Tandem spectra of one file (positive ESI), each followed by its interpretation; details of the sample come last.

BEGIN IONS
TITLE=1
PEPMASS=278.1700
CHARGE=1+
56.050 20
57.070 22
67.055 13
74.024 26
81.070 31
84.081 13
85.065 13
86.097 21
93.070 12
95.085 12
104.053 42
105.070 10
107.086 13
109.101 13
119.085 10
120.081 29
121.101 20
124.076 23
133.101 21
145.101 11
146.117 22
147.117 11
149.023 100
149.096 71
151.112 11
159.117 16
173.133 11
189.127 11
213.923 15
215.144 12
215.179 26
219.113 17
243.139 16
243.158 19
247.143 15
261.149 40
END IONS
By mass alone: 173.133 C13H17+, 159.117 C12H15+, 147.117 C11H15+, 145.101 C11H13+, 133.101 C10H13+, 120.081 C8H10N+, 119.085 C9H11+, 109.101 C8H13+, 107.086 C8H11+, 105.070 C8H9+, 95.085 C7H11+, 93.070 C7H9+, 86.097 C5H12N+, 85.065 C5H9O+, 84.081 C5H10N+, 81.070 C6H9+, 74.024 C2H4NO2+, 67.055 C5H7+, 57.070 C4H9+, 56.050 C3H6N+. No confident formula. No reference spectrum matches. Observed at 148 s.

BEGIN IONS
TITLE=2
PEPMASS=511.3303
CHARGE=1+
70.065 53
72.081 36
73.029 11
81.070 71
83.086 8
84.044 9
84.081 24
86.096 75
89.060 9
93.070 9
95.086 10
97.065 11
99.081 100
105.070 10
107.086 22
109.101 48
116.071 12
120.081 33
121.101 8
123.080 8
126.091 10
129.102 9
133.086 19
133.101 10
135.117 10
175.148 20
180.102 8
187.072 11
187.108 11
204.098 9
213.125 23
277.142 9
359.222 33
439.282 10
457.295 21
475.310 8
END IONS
Tentatively Ridaifen-B, CCC(=C(c1ccc(OCCN2CCCC2)cc1)c1ccc(OCCN2CCCC2)cc1)c1ccccc1 (C34H42N2O2, [M+H]+). This scan alone may not settle the call. Estimated probability 0.61. Observed at 149 s.
Peak formulas, by exact mass: 475.310 C34H39N2+ (loss of 2 H2O); 457.295 C31H39NO2+•; 359.222 C25H29NO+•; 180.102 C10H14NO2+; 175.148 C13H19+; 135.117 C10H15+; 133.101 C10H13+; 129.102 C6H13N2O+; 126.091 C7H12NO+; 123.080 C8H11O+; 120.081 C8H10N+; 116.071 C5H10NO2+; 109.101 C8H13+; 107.086 C8H11+; 105.070 C8H9+; 99.081 C6H11O+; 97.065 C6H9O+; 95.086 C7H11+; 93.070 C7H9+; 86.096 C5H12N+; 84.081 C5H10N+; 84.044 C4H6NO+; 83.086 C6H11+; 81.070 C6H9+; 73.029 C3H5O2+; 72.081 C4H10N+; 70.065 C4H8N+
Ranked candidates for C34H42N2O2 [M+H]+: 0.61 Ridaifen-B, CCC(=C(c1ccc(OCCN2CCCC2)cc1)c1ccc(OCCN2CCCC2)cc1)c1ccccc1; 0.39 something else

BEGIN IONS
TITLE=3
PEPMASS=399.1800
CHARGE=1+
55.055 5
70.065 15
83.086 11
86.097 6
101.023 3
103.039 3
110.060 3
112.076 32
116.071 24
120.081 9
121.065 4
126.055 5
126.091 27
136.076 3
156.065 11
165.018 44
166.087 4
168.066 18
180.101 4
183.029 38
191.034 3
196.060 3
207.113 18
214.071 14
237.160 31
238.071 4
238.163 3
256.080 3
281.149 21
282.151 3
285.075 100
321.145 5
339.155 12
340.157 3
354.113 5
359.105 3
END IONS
By mass alone: 120.081 C8H10N+, 116.071 C5H10NO2+, 86.097 C5H12N+, 83.086 C6H11+, 70.065 C4H8N+, 55.055 C4H7+. No confident formula. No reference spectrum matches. Observed at 156 s.

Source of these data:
Organism: Rattus norvegicus
Acquired on: Q Exactive
Material: feces
Project: ONR RatStudy
